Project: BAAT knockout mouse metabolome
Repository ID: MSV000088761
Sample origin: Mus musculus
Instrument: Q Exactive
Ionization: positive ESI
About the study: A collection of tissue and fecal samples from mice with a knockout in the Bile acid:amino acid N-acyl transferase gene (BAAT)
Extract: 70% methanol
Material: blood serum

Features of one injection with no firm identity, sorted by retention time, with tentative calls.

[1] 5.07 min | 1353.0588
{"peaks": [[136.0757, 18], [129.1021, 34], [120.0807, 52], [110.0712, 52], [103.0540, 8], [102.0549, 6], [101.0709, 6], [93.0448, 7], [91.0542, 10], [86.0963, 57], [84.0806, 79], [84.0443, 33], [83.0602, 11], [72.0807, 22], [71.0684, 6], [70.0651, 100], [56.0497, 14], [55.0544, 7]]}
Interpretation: Small ions: 136.0757 C8H10NO+, 129.1021 C6H13N2O+, 120.0807 C8H10N+, 110.0712 C5H8N3+, 103.0540 C8H7+, 102.0549 C4H8NO2+, 101.0709 C4H9N2O+, 93.0448 C5H5N2+, 91.0542 C7H7+, 86.0963 C5H12N+, 84.0806 C5H10N+, 84.0443 C4H6NO+, 83.0602 C4H7N2+, 72.0807 C4H10N+, 70.0651 C4H8N+, 56.0497 C3H6N+, 55.0544 C4H7+. Commonly read as 136.0757 (tyrosine immonium), 120.0807 (phenylalanine immonium), 110.0712 (histidine immonium), though other structures fit. No formula scored well. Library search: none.

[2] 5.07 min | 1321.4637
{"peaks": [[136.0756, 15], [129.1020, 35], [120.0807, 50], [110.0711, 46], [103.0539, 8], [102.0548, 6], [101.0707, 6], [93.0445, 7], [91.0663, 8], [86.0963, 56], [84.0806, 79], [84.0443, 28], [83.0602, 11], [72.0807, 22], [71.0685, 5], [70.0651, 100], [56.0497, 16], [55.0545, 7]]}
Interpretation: Small ions: 136.0756 C8H10NO+, 129.1020 C6H13N2O+, 120.0807 C8H10N+, 110.0711 C5H8N3+, 103.0539 C8H7+, 102.0548 C4H8NO2+, 101.0707 C4H9N2O+, 93.0445 C5H5N2+, 86.0963 C5H12N+, 84.0806 C5H10N+, 84.0443 C4H6NO+, 83.0602 C4H7N2+, 72.0807 C4H10N+, 70.0651 C4H8N+, 56.0497 C3H6N+, 55.0545 C4H7+. Commonly read as 136.0756 (tyrosine immonium), 120.0807 (phenylalanine immonium), 110.0711 (histidine immonium), though other structures fit. No formula scored well. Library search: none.

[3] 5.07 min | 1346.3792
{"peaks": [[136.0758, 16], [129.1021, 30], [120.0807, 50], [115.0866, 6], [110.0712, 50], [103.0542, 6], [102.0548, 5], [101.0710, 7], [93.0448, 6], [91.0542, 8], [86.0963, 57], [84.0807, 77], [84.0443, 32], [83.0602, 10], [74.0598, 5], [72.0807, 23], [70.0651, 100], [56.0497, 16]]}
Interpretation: Small ions: 136.0758 C8H10NO+, 129.1021 C6H13N2O+, 120.0807 C8H10N+, 115.0866 C5H11N2O+, 110.0712 C5H8N3+, 103.0542 C8H7+, 102.0548 C4H8NO2+, 101.0710 C4H9N2O+, 93.0448 C5H5N2+, 91.0542 C7H7+, 86.0963 C5H12N+, 84.0807 C5H10N+, 84.0443 C4H6NO+, 83.0602 C4H7N2+, 74.0598 C3H8NO+, 72.0807 C4H10N+, 70.0651 C4H8N+, 56.0497 C3H6N+. Commonly read as 136.0758 (tyrosine immonium), 120.0807 (phenylalanine immonium), 110.0712 (histidine immonium), though other structures fit. No formula scored well. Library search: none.

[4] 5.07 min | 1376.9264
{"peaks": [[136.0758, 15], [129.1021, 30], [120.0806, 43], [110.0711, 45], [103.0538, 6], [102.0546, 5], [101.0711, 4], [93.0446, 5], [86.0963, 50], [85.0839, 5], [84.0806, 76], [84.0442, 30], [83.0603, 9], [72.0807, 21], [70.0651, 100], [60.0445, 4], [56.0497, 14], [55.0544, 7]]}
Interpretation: Small ions: 136.0758 C8H10NO+, 129.1021 C6H13N2O+, 120.0806 C8H10N+, 110.0711 C5H8N3+, 103.0538 C8H7+, 102.0546 C4H8NO2+, 93.0446 C5H5N2+, 86.0963 C5H12N+, 84.0806 C5H10N+, 84.0442 C4H6NO+, 83.0603 C4H7N2+, 72.0807 C4H10N+, 70.0651 C4H8N+, 56.0497 C3H6N+, 55.0544 C4H7+. Commonly read as 136.0758 (tyrosine immonium), 120.0806 (phenylalanine immonium), 110.0711 (histidine immonium), though other structures fit. No formula scored well. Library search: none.

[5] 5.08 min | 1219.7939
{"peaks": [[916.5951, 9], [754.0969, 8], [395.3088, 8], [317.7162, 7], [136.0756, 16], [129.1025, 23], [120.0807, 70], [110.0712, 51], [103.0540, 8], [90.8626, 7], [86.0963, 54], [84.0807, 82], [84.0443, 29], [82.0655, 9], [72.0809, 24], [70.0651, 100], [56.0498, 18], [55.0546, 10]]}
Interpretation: Small ions: 136.0756 C8H10NO+, 129.1025 C6H13N2O+, 120.0807 C8H10N+, 110.0712 C5H8N3+, 103.0540 C8H7+, 86.0963 C5H12N+, 84.0807 C5H10N+, 84.0443 C4H6NO+, 82.0655 C5H8N+, 72.0809 C4H10N+, 70.0651 C4H8N+, 56.0498 C3H6N+, 55.0546 C4H7+. Commonly read as 136.0756 (tyrosine immonium), 120.0807 (phenylalanine immonium), 110.0712 (histidine immonium), though other structures fit. No formula scored well. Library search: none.

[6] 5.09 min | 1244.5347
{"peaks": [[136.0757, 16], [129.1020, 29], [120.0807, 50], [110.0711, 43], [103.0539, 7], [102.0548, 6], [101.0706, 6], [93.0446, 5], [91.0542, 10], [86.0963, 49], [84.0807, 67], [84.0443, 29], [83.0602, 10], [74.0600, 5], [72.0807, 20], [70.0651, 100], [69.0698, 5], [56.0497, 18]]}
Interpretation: Small ions: 136.0757 C8H10NO+, 129.1020 C6H13N2O+, 120.0807 C8H10N+, 110.0711 C5H8N3+, 103.0539 C8H7+, 102.0548 C4H8NO2+, 101.0706 C4H9N2O+, 93.0446 C5H5N2+, 91.0542 C7H7+, 86.0963 C5H12N+, 84.0807 C5H10N+, 84.0443 C4H6NO+, 83.0602 C4H7N2+, 74.0600 C3H8NO+, 72.0807 C4H10N+, 70.0651 C4H8N+, 56.0497 C3H6N+. Commonly read as 136.0757 (tyrosine immonium), 120.0807 (phenylalanine immonium), 110.0711 (histidine immonium), though other structures fit. No formula scored well. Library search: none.

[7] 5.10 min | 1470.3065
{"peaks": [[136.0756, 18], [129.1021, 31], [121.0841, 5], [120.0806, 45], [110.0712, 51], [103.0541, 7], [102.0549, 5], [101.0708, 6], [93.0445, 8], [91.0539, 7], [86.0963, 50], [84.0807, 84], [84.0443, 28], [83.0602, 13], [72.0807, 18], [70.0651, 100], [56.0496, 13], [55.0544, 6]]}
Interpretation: Small ions: 136.0756 C8H10NO+, 129.1021 C6H13N2O+, 120.0806 C8H10N+, 110.0712 C5H8N3+, 103.0541 C8H7+, 101.0708 C4H9N2O+, 93.0445 C5H5N2+, 91.0539 C7H7+, 86.0963 C5H12N+, 84.0807 C5H10N+, 84.0443 C4H6NO+, 83.0602 C4H7N2+, 72.0807 C4H10N+, 70.0651 C4H8N+, 56.0496 C3H6N+, 55.0544 C4H7+. Commonly read as 136.0756 (tyrosine immonium), 120.0806 (phenylalanine immonium), 110.0712 (histidine immonium), though other structures fit. No formula scored well. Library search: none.

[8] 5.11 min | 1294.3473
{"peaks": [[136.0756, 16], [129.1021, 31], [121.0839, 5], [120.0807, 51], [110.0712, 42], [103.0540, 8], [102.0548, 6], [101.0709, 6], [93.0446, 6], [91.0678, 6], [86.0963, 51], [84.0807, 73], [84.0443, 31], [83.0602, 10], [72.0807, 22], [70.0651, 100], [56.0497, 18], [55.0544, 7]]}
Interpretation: Small ions: 136.0756 C8H10NO+, 129.1021 C6H13N2O+, 120.0807 C8H10N+, 110.0712 C5H8N3+, 103.0540 C8H7+, 102.0548 C4H8NO2+, 101.0709 C4H9N2O+, 93.0446 C5H5N2+, 86.0963 C5H12N+, 84.0807 C5H10N+, 84.0443 C4H6NO+, 83.0602 C4H7N2+, 72.0807 C4H10N+, 70.0651 C4H8N+, 56.0497 C3H6N+, 55.0544 C4H7+. Commonly read as 136.0756 (tyrosine immonium), 120.0807 (phenylalanine immonium), 110.0712 (histidine immonium), though other structures fit. No formula scored well. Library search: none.

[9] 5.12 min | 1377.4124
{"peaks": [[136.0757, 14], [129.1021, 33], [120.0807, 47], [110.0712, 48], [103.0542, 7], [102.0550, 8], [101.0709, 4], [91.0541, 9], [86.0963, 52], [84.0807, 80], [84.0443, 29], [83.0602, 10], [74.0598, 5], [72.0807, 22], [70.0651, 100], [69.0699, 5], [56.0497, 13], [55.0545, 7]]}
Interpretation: Small ions: 136.0757 C8H10NO+, 129.1021 C6H13N2O+, 120.0807 C8H10N+, 110.0712 C5H8N3+, 103.0542 C8H7+, 102.0550 C4H8NO2+, 91.0541 C7H7+, 86.0963 C5H12N+, 84.0807 C5H10N+, 84.0443 C4H6NO+, 83.0602 C4H7N2+, 72.0807 C4H10N+, 70.0651 C4H8N+, 56.0497 C3H6N+, 55.0545 C4H7+. Commonly read as 120.0807 (phenylalanine immonium), 110.0712 (histidine immonium), 86.0963 (leucine or isoleucine immonium), though other structures fit. No formula scored well. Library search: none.

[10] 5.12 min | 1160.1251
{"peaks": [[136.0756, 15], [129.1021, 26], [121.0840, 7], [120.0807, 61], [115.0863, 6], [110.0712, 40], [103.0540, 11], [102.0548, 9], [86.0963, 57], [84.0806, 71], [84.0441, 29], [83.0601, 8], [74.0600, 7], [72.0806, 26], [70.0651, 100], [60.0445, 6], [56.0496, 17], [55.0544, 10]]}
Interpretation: Small ions: 136.0756 C8H10NO+, 129.1021 C6H13N2O+, 120.0807 C8H10N+, 115.0863 C5H11N2O+, 110.0712 C5H8N3+, 103.0540 C8H7+, 102.0548 C4H8NO2+, 86.0963 C5H12N+, 84.0806 C5H10N+, 84.0441 C4H6NO+, 83.0601 C4H7N2+, 74.0600 C3H8NO+, 72.0806 C4H10N+, 70.0651 C4H8N+, 60.0445 C2H6NO+, 56.0496 C3H6N+, 55.0544 C4H7+. Commonly read as 136.0756 (tyrosine immonium), 120.0807 (phenylalanine immonium), 110.0712 (histidine immonium), though other structures fit. No formula scored well. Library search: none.

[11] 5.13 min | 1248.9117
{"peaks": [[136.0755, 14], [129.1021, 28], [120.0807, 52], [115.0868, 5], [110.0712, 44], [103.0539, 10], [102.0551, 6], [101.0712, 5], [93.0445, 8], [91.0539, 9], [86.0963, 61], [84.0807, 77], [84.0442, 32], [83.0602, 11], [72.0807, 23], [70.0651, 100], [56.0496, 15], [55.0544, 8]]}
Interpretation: Small ions: 136.0755 C8H10NO+, 129.1021 C6H13N2O+, 120.0807 C8H10N+, 115.0868 C5H11N2O+, 110.0712 C5H8N3+, 103.0539 C8H7+, 102.0551 C4H8NO2+, 101.0712 C4H9N2O+, 93.0445 C5H5N2+, 91.0539 C7H7+, 86.0963 C5H12N+, 84.0807 C5H10N+, 84.0442 C4H6NO+, 83.0602 C4H7N2+, 72.0807 C4H10N+, 70.0651 C4H8N+, 56.0496 C3H6N+, 55.0544 C4H7+. Commonly read as 120.0807 (phenylalanine immonium), 110.0712 (histidine immonium), 86.0963 (leucine or isoleucine immonium), though other structures fit. No formula scored well. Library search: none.

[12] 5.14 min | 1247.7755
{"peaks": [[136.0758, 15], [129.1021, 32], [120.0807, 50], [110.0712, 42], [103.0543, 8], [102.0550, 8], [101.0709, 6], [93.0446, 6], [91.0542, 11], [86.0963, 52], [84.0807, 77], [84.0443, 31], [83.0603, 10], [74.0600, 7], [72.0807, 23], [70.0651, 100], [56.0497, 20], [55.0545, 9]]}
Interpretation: Small ions: 136.0758 C8H10NO+, 129.1021 C6H13N2O+, 120.0807 C8H10N+, 110.0712 C5H8N3+, 103.0543 C8H7+, 102.0550 C4H8NO2+, 101.0709 C4H9N2O+, 93.0446 C5H5N2+, 91.0542 C7H7+, 86.0963 C5H12N+, 84.0807 C5H10N+, 84.0443 C4H6NO+, 83.0603 C4H7N2+, 74.0600 C3H8NO+, 72.0807 C4H10N+, 70.0651 C4H8N+, 56.0497 C3H6N+, 55.0545 C4H7+. Commonly read as 120.0807 (phenylalanine immonium), 110.0712 (histidine immonium), 86.0963 (leucine or isoleucine immonium), though other structures fit. No formula scored well. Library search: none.

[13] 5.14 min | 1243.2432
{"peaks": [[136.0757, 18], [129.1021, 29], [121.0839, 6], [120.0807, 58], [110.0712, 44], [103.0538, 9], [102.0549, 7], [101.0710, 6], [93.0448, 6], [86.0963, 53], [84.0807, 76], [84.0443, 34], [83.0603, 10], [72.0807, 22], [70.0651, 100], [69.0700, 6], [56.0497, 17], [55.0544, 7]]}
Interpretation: Small ions: 136.0757 C8H10NO+, 129.1021 C6H13N2O+, 120.0807 C8H10N+, 110.0712 C5H8N3+, 103.0538 C8H7+, 102.0549 C4H8NO2+, 101.0710 C4H9N2O+, 93.0448 C5H5N2+, 86.0963 C5H12N+, 84.0807 C5H10N+, 84.0443 C4H6NO+, 83.0603 C4H7N2+, 72.0807 C4H10N+, 70.0651 C4H8N+, 69.0700 C5H9+, 56.0497 C3H6N+, 55.0544 C4H7+. Commonly read as 136.0757 (tyrosine immonium), 120.0807 (phenylalanine immonium), 110.0712 (histidine immonium), though other structures fit. No formula scored well. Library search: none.

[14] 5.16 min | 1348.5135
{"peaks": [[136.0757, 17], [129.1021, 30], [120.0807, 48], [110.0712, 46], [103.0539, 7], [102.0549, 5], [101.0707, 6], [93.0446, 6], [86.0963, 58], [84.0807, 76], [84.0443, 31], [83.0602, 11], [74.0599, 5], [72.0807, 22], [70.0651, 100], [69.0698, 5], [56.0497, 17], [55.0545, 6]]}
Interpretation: Small ions: 136.0757 C8H10NO+, 129.1021 C6H13N2O+, 120.0807 C8H10N+, 110.0712 C5H8N3+, 103.0539 C8H7+, 102.0549 C4H8NO2+, 101.0707 C4H9N2O+, 93.0446 C5H5N2+, 86.0963 C5H12N+, 84.0807 C5H10N+, 84.0443 C4H6NO+, 83.0602 C4H7N2+, 72.0807 C4H10N+, 70.0651 C4H8N+, 69.0698 C5H9+, 56.0497 C3H6N+, 55.0545 C4H7+. Commonly read as 136.0757 (tyrosine immonium), 120.0807 (phenylalanine immonium), 110.0712 (histidine immonium), though other structures fit. No formula scored well. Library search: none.

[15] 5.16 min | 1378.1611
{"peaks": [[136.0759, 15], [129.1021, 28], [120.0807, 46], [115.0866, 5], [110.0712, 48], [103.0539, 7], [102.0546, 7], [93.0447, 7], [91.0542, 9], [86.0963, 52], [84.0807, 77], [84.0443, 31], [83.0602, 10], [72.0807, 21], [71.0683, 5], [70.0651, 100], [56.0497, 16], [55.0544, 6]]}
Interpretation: Small ions: 136.0759 C8H10NO+, 129.1021 C6H13N2O+, 120.0807 C8H10N+, 110.0712 C5H8N3+, 103.0539 C8H7+, 102.0546 C4H8NO2+, 93.0447 C5H5N2+, 91.0542 C7H7+, 86.0963 C5H12N+, 84.0807 C5H10N+, 84.0443 C4H6NO+, 83.0602 C4H7N2+, 72.0807 C4H10N+, 70.0651 C4H8N+, 56.0497 C3H6N+, 55.0544 C4H7+. Commonly read as 136.0759 (tyrosine immonium), 120.0807 (phenylalanine immonium), 110.0712 (histidine immonium), though other structures fit. No formula scored well. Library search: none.

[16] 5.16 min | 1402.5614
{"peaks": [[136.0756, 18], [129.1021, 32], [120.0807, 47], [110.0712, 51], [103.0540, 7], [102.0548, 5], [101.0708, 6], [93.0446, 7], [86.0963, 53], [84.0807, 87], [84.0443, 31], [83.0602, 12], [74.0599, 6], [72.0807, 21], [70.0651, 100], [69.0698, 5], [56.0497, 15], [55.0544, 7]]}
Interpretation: Small ions: 136.0756 C8H10NO+, 129.1021 C6H13N2O+, 120.0807 C8H10N+, 110.0712 C5H8N3+, 103.0540 C8H7+, 102.0548 C4H8NO2+, 101.0708 C4H9N2O+, 93.0446 C5H5N2+, 86.0963 C5H12N+, 84.0807 C5H10N+, 84.0443 C4H6NO+, 83.0602 C4H7N2+, 74.0599 C3H8NO+, 72.0807 C4H10N+, 70.0651 C4H8N+, 69.0698 C5H9+, 56.0497 C3H6N+, 55.0544 C4H7+. Commonly read as 136.0756 (tyrosine immonium), 120.0807 (phenylalanine immonium), 110.0712 (histidine immonium), though other structures fit. No formula scored well. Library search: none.

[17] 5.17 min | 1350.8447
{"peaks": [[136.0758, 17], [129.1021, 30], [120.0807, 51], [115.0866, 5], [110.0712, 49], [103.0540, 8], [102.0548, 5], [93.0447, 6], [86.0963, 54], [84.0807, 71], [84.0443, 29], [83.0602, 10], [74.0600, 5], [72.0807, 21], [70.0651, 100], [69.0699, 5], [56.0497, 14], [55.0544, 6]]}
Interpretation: Small ions: 136.0758 C8H10NO+, 129.1021 C6H13N2O+, 120.0807 C8H10N+, 110.0712 C5H8N3+, 103.0540 C8H7+, 102.0548 C4H8NO2+, 93.0447 C5H5N2+, 86.0963 C5H12N+, 84.0807 C5H10N+, 84.0443 C4H6NO+, 83.0602 C4H7N2+, 72.0807 C4H10N+, 70.0651 C4H8N+, 56.0497 C3H6N+, 55.0544 C4H7+. Commonly read as 136.0758 (tyrosine immonium), 120.0807 (phenylalanine immonium), 110.0712 (histidine immonium), though other structures fit. No formula scored well. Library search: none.

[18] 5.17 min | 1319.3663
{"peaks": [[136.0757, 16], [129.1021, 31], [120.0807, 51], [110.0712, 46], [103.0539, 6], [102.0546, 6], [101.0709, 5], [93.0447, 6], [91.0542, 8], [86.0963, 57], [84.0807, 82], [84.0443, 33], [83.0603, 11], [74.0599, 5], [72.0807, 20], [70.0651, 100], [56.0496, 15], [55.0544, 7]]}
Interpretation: Small ions: 136.0757 C8H10NO+, 129.1021 C6H13N2O+, 120.0807 C8H10N+, 110.0712 C5H8N3+, 103.0539 C8H7+, 102.0546 C4H8NO2+, 93.0447 C5H5N2+, 91.0542 C7H7+, 86.0963 C5H12N+, 84.0807 C5H10N+, 84.0443 C4H6NO+, 83.0603 C4H7N2+, 74.0599 C3H8NO+, 72.0807 C4H10N+, 70.0651 C4H8N+, 56.0496 C3H6N+, 55.0544 C4H7+. Commonly read as 136.0757 (tyrosine immonium), 120.0807 (phenylalanine immonium), 110.0712 (histidine immonium), though other structures fit. No formula scored well. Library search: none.

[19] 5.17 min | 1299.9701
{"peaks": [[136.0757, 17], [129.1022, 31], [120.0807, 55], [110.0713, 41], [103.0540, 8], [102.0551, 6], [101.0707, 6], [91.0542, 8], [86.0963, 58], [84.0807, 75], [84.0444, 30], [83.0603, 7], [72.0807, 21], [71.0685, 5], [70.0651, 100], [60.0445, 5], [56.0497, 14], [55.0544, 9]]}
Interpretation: Small ions: 136.0757 C8H10NO+, 129.1022 C6H13N2O+, 120.0807 C8H10N+, 110.0713 C5H8N3+, 103.0540 C8H7+, 102.0551 C4H8NO2+, 101.0707 C4H9N2O+, 91.0542 C7H7+, 86.0963 C5H12N+, 84.0807 C5H10N+, 84.0444 C4H6NO+, 83.0603 C4H7N2+, 72.0807 C4H10N+, 70.0651 C4H8N+, 56.0497 C3H6N+, 55.0544 C4H7+. Commonly read as 136.0757 (tyrosine immonium), 120.0807 (phenylalanine immonium), 110.0713 (histidine immonium), though other structures fit. No formula scored well. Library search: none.

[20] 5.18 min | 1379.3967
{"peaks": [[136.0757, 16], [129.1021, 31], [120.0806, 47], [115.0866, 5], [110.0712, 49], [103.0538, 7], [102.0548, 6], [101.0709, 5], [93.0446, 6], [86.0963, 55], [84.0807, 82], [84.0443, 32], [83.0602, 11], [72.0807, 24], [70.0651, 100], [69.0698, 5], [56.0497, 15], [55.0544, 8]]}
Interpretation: Small ions: 136.0757 C8H10NO+, 129.1021 C6H13N2O+, 120.0806 C8H10N+, 115.0866 C5H11N2O+, 110.0712 C5H8N3+, 103.0538 C8H7+, 102.0548 C4H8NO2+, 101.0709 C4H9N2O+, 93.0446 C5H5N2+, 86.0963 C5H12N+, 84.0807 C5H10N+, 84.0443 C4H6NO+, 83.0602 C4H7N2+, 72.0807 C4H10N+, 70.0651 C4H8N+, 69.0698 C5H9+, 56.0497 C3H6N+, 55.0544 C4H7+. Commonly read as 136.0757 (tyrosine immonium), 120.0806 (phenylalanine immonium), 110.0712 (histidine immonium), though other structures fit. No formula scored well. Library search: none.

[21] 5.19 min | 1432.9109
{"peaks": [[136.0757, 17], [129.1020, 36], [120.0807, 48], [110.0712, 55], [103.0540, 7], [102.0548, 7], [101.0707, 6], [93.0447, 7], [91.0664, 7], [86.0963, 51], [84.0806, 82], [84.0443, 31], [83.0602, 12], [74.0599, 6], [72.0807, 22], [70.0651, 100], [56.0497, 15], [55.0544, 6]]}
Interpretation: Small ions: 136.0757 C8H10NO+, 129.1020 C6H13N2O+, 120.0807 C8H10N+, 110.0712 C5H8N3+, 103.0540 C8H7+, 102.0548 C4H8NO2+, 101.0707 C4H9N2O+, 93.0447 C5H5N2+, 86.0963 C5H12N+, 84.0806 C5H10N+, 84.0443 C4H6NO+, 83.0602 C4H7N2+, 74.0599 C3H8NO+, 72.0807 C4H10N+, 70.0651 C4H8N+, 56.0497 C3H6N+, 55.0544 C4H7+. Commonly read as 136.0757 (tyrosine immonium), 120.0807 (phenylalanine immonium), 110.0712 (histidine immonium), though other structures fit. No formula scored well. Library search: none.

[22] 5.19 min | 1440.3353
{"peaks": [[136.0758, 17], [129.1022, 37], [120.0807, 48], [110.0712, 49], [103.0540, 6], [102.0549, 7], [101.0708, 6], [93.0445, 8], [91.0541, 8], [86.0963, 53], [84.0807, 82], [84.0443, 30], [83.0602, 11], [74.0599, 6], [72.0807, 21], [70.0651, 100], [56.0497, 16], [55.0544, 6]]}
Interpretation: Small ions: 136.0758 C8H10NO+, 129.1022 C6H13N2O+, 120.0807 C8H10N+, 110.0712 C5H8N3+, 103.0540 C8H7+, 102.0549 C4H8NO2+, 101.0708 C4H9N2O+, 93.0445 C5H5N2+, 91.0541 C7H7+, 86.0963 C5H12N+, 84.0807 C5H10N+, 84.0443 C4H6NO+, 83.0602 C4H7N2+, 74.0599 C3H8NO+, 72.0807 C4H10N+, 70.0651 C4H8N+, 56.0497 C3H6N+, 55.0544 C4H7+. Commonly read as 136.0758 (tyrosine immonium), 120.0807 (phenylalanine immonium), 110.0712 (histidine immonium), though other structures fit. No formula scored well. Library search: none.

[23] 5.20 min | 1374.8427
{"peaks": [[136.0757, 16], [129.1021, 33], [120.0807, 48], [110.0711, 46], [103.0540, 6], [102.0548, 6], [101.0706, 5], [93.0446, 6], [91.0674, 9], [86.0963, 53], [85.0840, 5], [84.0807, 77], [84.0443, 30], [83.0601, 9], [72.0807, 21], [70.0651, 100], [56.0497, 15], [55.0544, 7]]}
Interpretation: Small ions: 136.0757 C8H10NO+, 129.1021 C6H13N2O+, 120.0807 C8H10N+, 110.0711 C5H8N3+, 103.0540 C8H7+, 102.0548 C4H8NO2+, 101.0706 C4H9N2O+, 93.0446 C5H5N2+, 86.0963 C5H12N+, 84.0807 C5H10N+, 84.0443 C4H6NO+, 83.0601 C4H7N2+, 72.0807 C4H10N+, 70.0651 C4H8N+, 56.0497 C3H6N+, 55.0544 C4H7+. Commonly read as 136.0757 (tyrosine immonium), 120.0807 (phenylalanine immonium), 110.0711 (histidine immonium), though other structures fit. No formula scored well. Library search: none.

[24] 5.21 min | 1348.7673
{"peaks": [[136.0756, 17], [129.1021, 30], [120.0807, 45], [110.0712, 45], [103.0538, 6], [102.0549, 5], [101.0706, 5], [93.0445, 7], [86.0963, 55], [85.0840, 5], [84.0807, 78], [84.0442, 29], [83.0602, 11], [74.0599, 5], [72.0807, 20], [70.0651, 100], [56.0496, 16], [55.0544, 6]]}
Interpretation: Small ions: 136.0756 C8H10NO+, 129.1021 C6H13N2O+, 120.0807 C8H10N+, 110.0712 C5H8N3+, 103.0538 C8H7+, 102.0549 C4H8NO2+, 93.0445 C5H5N2+, 86.0963 C5H12N+, 84.0807 C5H10N+, 84.0442 C4H6NO+, 83.0602 C4H7N2+, 74.0599 C3H8NO+, 72.0807 C4H10N+, 70.0651 C4H8N+, 56.0496 C3H6N+, 55.0544 C4H7+. Commonly read as 136.0756 (tyrosine immonium), 120.0807 (phenylalanine immonium), 110.0712 (histidine immonium), though other structures fit. No formula scored well. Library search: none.

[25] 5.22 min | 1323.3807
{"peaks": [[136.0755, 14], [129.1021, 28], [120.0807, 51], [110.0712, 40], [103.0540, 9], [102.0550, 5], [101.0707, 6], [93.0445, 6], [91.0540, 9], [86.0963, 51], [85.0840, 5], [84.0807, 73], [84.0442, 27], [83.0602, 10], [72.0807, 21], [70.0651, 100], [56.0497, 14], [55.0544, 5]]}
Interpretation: Small ions: 136.0755 C8H10NO+, 129.1021 C6H13N2O+, 120.0807 C8H10N+, 110.0712 C5H8N3+, 103.0540 C8H7+, 102.0550 C4H8NO2+, 101.0707 C4H9N2O+, 93.0445 C5H5N2+, 91.0540 C7H7+, 86.0963 C5H12N+, 84.0807 C5H10N+, 84.0442 C4H6NO+, 83.0602 C4H7N2+, 72.0807 C4H10N+, 70.0651 C4H8N+, 56.0497 C3H6N+, 55.0544 C4H7+. Commonly read as 120.0807 (phenylalanine immonium), 110.0712 (histidine immonium), 86.0963 (leucine or isoleucine immonium), though other structures fit. No formula scored well. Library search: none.
